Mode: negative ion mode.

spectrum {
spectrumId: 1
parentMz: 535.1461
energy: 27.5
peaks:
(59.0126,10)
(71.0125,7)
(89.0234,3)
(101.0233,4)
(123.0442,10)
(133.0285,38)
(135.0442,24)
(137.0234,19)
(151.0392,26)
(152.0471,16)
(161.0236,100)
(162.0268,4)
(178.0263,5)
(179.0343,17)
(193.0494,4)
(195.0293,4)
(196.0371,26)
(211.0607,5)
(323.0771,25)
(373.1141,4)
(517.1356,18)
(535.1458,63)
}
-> Neutral losses: H2O to 517.1356. Candidate ion formulas, none certain: C19H20FN10O8- (score 0.81, explains 100%); C18H27N6O11S- (score 0.18, explains 100%). The first would be C19H21FN10O8 as [M-H]-. Under C19H20FN10O8-: fragment formulas: 517.1356 C19H18FN10O7-, 178.0263 C7H4N3O3-. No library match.

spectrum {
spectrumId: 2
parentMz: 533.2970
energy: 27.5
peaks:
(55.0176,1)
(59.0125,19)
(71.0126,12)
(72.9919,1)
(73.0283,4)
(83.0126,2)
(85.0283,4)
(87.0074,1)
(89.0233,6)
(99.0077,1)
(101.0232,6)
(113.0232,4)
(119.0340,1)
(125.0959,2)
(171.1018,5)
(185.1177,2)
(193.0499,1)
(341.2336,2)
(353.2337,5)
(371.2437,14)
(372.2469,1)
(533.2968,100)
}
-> Neutral losses: C6H12O6 to 353.2337. Candidate ion formulas, none certain: C27H41N4O7- (score 0.08, explains 94%). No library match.

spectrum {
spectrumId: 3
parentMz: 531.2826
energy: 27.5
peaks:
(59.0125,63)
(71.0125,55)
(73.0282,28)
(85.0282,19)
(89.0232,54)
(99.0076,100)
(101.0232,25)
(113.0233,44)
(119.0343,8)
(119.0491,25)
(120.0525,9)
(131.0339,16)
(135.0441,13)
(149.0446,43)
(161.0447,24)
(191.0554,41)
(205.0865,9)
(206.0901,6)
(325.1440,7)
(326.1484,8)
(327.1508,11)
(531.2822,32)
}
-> Candidate ion formulas, none certain: C27H39N4O7- (score 0.16, explains 94%). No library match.

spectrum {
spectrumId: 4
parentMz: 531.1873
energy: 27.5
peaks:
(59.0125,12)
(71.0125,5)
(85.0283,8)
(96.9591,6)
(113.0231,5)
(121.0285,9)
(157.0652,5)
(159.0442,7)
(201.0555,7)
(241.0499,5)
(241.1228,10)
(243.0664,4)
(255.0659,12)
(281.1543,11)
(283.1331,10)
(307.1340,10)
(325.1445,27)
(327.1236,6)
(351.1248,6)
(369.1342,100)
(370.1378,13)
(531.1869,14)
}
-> Likely formula C27H32O11 ([M-H]-, ion C27H31O11-).
Peak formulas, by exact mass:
- 201.0555: C12H9O3-
- 243.0664: C14H11O4-
- 255.0659: C15H11O4-
- 307.1340: C20H19O3-
- 325.1445: C20H21O4-
- 327.1236: C19H19O5-
- 351.1248: C21H19O5- loss of C6H12O6
- 369.1342: C21H21O6- loss of C6H10O5
- 531.1869: C27H31O11- precursor

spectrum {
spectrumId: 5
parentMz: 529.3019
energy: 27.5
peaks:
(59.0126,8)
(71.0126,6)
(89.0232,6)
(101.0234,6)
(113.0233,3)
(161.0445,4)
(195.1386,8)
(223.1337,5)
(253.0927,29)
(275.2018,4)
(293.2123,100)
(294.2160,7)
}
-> Tentatively the lipid MGMG 18:3;O (C27H46O10, [M-H]-).
Peak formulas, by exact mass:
- 195.1386: C12H19O2-
- 223.1337: C13H19O3-
- 253.0927: C9H17O8-
- 275.2018: C18H27O2-
- 293.2123: C18H29O3-

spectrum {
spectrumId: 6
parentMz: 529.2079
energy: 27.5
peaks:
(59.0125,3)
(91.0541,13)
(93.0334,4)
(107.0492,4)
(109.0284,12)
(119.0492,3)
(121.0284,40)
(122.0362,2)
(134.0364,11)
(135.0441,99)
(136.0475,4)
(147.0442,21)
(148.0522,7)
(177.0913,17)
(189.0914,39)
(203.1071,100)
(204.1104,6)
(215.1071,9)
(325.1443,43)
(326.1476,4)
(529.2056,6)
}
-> Tentative composition C28H33O10-. This spectrum alone may not be enough to confirm it.

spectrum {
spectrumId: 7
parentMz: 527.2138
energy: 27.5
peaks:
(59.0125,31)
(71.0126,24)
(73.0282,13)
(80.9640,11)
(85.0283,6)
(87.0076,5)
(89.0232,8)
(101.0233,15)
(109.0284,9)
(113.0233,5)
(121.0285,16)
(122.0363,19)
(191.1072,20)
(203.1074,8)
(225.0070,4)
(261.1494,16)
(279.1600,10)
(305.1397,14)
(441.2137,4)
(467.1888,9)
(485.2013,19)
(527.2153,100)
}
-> Neutral losses: C3H2O3 to 441.2137. Low-mass fragments fit 122.0363 C5H4N3O-. Formula: undetermined. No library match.

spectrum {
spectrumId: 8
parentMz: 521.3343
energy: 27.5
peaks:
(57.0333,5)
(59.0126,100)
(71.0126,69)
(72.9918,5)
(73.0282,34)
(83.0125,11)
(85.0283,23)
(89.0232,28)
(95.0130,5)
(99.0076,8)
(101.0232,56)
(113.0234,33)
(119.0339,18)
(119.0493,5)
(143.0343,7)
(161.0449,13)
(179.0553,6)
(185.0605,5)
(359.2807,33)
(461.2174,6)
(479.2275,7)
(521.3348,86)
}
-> Candidate ion formulas, none certain: C27H45N4O6- (score 0.15, explains 89%). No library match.

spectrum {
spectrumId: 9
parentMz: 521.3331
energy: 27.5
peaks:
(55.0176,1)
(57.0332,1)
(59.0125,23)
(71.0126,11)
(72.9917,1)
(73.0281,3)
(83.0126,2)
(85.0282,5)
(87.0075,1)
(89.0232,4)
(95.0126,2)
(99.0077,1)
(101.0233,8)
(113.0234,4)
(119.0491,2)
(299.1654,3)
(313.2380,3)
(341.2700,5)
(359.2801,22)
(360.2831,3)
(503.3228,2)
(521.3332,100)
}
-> Neutral losses: C6H10O5 to 359.2801, C6H12O6 to 341.2700. Formula: undetermined. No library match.

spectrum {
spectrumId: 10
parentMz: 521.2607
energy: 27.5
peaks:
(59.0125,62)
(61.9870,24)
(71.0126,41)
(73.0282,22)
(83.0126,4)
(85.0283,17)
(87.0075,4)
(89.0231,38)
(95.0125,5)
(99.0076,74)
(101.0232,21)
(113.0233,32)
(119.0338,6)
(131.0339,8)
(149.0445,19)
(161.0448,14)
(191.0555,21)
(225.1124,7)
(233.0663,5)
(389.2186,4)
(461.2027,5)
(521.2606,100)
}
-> Tentative composition C24H41O12-. This spectrum alone may not be enough to confirm it.

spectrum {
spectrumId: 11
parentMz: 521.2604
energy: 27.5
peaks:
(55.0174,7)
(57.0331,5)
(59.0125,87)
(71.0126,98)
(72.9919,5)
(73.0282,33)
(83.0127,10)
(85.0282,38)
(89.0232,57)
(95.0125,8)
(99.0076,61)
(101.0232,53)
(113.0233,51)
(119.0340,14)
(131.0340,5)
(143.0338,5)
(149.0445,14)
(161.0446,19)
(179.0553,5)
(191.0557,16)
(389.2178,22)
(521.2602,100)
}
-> Tentative composition C24H41O12-. This spectrum alone may not be enough to confirm it.

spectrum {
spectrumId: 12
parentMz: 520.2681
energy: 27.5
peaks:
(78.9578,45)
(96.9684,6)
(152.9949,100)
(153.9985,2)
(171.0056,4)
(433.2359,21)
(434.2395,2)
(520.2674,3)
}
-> Tentative composition C24H43NO9P-. This spectrum alone may not be enough to confirm it.

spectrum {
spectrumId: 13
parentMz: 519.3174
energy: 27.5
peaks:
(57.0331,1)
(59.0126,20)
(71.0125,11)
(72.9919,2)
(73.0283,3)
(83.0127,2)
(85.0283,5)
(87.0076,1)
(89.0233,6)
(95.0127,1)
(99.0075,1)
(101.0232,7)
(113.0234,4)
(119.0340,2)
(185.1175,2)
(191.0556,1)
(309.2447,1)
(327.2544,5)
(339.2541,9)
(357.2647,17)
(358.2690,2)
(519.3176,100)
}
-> Neutral losses: C6H10O5 to 357.2647, C6H12O6 to 339.2541. Formula: undetermined. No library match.

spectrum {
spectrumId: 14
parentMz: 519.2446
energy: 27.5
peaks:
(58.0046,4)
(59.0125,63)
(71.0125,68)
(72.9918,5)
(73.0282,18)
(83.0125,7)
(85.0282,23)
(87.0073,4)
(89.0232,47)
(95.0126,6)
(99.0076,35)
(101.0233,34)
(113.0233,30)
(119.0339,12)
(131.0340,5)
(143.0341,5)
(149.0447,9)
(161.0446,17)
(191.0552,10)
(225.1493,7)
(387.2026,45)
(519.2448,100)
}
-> Tentative composition C24H39O12-. This spectrum alone may not be enough to confirm it.

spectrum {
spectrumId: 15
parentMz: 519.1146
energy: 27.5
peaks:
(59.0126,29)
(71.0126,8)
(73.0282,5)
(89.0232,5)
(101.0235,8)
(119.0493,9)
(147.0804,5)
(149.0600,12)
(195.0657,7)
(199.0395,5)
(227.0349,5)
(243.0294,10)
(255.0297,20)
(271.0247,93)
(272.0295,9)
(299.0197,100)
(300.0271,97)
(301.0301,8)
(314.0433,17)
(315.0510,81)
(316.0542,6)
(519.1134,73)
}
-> [M-H]- of C24H24O13; a weak lead is COc1cc(-c2oc3cc(O)cc(O)c3c(=O)c2OC2OC(CO)C(O)C(OC(C)=O)C2O)ccc1O or something close to it. Likely class: Flavonoids.
Peak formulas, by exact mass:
- 195.0657: C10H11O4-
- 199.0395: C12H7O3-
- 227.0349: C13H7O4-
- 314.0433: C16H10O7-•
- 315.0510: C16H11O7-
- 519.1134: C24H23O13- precursor

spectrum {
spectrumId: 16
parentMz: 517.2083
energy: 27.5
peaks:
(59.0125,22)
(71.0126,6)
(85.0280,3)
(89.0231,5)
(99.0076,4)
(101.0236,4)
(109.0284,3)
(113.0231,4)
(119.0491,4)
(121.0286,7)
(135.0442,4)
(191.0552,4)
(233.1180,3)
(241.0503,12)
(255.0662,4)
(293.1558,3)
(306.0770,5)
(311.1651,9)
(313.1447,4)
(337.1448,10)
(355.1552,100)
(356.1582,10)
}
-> Neutral losses: C6H10O5 to 355.1552. Formula: undetermined. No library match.

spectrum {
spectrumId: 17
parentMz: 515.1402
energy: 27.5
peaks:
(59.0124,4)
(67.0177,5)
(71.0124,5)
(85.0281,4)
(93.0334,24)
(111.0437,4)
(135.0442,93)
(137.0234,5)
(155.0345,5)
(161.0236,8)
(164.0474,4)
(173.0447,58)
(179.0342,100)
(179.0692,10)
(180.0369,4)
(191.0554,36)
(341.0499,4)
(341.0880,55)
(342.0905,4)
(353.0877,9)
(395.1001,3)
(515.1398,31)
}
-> Tentative composition C22H27O14-. This spectrum alone may not be enough to confirm it.

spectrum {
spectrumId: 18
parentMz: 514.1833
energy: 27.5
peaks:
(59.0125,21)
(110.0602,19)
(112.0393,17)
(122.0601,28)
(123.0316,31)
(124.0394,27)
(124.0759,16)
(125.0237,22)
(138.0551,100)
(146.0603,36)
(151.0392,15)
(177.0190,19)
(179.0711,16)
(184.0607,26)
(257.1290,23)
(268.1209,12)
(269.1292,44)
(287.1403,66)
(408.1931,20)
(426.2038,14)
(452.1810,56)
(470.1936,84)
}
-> Neutral losses: CO2 to 470.1936. Formula: undetermined. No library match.

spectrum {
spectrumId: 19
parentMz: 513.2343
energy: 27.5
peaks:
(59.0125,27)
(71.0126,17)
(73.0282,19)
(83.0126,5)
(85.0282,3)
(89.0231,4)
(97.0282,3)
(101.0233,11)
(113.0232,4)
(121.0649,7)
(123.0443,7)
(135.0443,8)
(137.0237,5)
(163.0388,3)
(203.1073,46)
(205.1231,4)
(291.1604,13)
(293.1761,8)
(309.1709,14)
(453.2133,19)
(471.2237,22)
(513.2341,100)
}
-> Neutral losses: C2H2O to 471.2237, C2H4O2 to 453.2133. Formula: undetermined. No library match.

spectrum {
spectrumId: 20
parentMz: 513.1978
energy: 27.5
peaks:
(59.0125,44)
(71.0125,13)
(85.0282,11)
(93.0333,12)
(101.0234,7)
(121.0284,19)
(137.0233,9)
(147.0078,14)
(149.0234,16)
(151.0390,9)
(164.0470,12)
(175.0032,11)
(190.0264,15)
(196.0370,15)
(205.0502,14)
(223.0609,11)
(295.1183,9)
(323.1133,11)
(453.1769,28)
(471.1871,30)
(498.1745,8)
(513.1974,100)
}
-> Neutral losses: C2H2O to 471.1871, C2H4O2 to 453.1769. Formula: undetermined. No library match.

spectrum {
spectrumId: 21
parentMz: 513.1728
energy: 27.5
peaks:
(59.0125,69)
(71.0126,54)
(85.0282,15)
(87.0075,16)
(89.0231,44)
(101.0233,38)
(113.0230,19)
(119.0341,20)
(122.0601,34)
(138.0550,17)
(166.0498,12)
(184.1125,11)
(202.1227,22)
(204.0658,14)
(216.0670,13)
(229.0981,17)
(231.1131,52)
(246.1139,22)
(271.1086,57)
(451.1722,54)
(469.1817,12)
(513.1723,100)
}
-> Formula: undetermined. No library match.

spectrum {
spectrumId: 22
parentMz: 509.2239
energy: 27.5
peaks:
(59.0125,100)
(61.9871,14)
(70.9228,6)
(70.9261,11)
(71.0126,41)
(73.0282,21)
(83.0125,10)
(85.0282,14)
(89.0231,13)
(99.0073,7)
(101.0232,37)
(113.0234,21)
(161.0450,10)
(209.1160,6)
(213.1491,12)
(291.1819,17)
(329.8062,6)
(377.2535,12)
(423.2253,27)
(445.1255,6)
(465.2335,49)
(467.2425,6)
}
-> Tentative composition C22H37O13-. This spectrum alone may not be enough to confirm it.

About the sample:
Study organism: Artocarpus heterophyllus
MS platform: Q Exactive
Study: Reference metabolome of Artocarpus heterophyllus, several tissues, redundant spectra removed
